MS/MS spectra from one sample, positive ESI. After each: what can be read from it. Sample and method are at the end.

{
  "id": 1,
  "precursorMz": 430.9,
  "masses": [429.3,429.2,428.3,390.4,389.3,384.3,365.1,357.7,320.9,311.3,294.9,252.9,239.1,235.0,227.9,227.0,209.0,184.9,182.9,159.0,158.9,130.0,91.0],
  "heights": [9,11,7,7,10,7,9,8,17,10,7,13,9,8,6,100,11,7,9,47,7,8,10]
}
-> Likely inorganic or metal-containing ion. This scan alone may not settle the call. (p = 0.78). Retention time: 10.8 min.

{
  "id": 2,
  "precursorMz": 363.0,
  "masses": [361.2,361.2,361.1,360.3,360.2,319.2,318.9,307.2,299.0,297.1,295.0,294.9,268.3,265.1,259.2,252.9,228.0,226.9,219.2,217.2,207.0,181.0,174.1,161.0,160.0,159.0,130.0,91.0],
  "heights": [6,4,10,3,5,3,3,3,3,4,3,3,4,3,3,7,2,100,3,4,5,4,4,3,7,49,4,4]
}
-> Likely inorganic or metal-containing ion. (p = 0.80). Retention time: 11.8 min.

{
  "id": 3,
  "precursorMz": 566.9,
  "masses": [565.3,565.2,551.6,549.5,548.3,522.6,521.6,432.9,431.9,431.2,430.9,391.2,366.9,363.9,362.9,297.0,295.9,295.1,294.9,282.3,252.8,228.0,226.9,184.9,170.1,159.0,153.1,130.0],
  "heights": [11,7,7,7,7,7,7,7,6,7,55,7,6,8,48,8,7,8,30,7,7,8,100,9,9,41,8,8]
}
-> Likely inorganic or metal-containing ion. (p = 0.80). Retention time: 12.3 min.

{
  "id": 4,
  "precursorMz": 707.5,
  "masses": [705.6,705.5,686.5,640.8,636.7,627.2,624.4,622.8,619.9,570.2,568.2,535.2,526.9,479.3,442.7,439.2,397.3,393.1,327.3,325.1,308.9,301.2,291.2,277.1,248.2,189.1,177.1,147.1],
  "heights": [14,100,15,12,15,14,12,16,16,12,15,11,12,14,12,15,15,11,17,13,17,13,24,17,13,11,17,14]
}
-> Best ion formula, uncertain: C40H76NaO8+. This ion alone may not settle the call. Retention time: 6.1 min.

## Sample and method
Organism: Cyanobacteria
Mass spectrometer: maXis
Study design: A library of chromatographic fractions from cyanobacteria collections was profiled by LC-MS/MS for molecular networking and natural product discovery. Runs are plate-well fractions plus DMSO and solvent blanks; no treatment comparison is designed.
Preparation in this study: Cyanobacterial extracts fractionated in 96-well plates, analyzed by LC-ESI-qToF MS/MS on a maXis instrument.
Method: LC-ESI-qToF MS/MS, maXis
Study: Cyanobacteria
